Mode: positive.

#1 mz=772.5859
strong (>30%): 184.0739 [C5H15NO4P+]
medium (5-30%): 125.0006 [C2H6O4P+] 185.0760 772.5854 [precursor]
weak (<5%): 768.5906
Annotation: Composition C43H83NO8P+; not identified further. Likely class: Glycerophospholipids. A better scan would help confirm this. RT 12.7 min.

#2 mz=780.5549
strong (>30%): 184.0742 [C5H15NO4P+]
medium (5-30%): 86.0976 [C5H12N+] 146.9834 185.0805 693.9964 736.0463 780.5474
weak (<5%): 124.9997 [C2H6O4P+] 638.5596 639.5735 [C43H75O3+] 694.9917 778.5521
Annotation: Ion C44H79NO8P+, likely [M+H]+ of C44H78NO8P; structure open. Likely class: Glycerophospholipids. RT 12.9 min.

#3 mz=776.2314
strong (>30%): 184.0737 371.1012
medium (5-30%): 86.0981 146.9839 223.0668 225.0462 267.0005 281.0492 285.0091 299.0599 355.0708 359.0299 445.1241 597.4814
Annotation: Likely siloxane background ion. RT 13.0 min.

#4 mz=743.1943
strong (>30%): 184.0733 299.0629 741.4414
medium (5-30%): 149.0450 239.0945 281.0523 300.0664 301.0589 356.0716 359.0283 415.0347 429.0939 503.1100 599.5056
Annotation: Unknown. RT 13.0 min.

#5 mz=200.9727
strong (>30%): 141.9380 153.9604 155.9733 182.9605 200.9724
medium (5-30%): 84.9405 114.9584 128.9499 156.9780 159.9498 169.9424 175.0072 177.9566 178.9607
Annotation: Likely inorganic or metal-containing ion. RT 13.2 min.

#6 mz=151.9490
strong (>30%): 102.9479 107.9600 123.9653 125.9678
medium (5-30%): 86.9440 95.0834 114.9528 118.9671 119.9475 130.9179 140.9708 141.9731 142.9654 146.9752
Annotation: Likely inorganic or metal-containing ion. RT 13.3 min.

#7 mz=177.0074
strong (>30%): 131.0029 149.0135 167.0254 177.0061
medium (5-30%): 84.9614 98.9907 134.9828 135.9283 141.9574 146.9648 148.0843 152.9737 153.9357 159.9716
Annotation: Mass differences fit CO to 149.0135, CH2O2 to 131.0029. RT 13.5 min.

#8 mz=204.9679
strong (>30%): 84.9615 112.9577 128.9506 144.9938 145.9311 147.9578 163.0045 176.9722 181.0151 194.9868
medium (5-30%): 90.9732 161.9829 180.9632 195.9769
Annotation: Likely inorganic or metal-containing ion. RT 13.7 min.

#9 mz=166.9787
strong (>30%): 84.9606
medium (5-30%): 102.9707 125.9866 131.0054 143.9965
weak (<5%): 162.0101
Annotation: Likely iron adduct ion: FeC6H7O2+. RT 13.8 min.

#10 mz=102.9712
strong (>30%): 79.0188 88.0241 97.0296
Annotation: Not annotated. RT 13.8 min.

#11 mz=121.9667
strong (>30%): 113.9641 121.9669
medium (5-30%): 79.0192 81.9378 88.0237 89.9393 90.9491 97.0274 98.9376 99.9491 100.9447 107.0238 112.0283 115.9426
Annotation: Likely inorganic or metal-containing ion. RT 13.8 min.

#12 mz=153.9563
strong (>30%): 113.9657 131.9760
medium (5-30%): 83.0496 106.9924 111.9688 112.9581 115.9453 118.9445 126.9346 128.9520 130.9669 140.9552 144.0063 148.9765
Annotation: Likely inorganic or metal-containing ion. RT 13.9 min.

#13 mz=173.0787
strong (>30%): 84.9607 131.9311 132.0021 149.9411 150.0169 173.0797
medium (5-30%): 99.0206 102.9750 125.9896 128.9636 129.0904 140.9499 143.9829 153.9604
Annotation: Mass differences fit CO2 to 129.0904. RT 14.3 min.

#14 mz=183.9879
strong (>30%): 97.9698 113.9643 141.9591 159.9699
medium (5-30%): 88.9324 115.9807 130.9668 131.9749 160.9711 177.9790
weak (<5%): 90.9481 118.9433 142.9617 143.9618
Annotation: Likely inorganic or metal-containing ion. RT 14.5 min.

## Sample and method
Organism: Mus musculus
Instrument: maXis 4G
Extract: methanol
Setting: specific-pathogen-free
Dose: 10x dilution
Material: peripheral blood plasma
Dataset: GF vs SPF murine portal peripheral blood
Tags: blood, mouse, bile acids, portal, peripheral, SPF
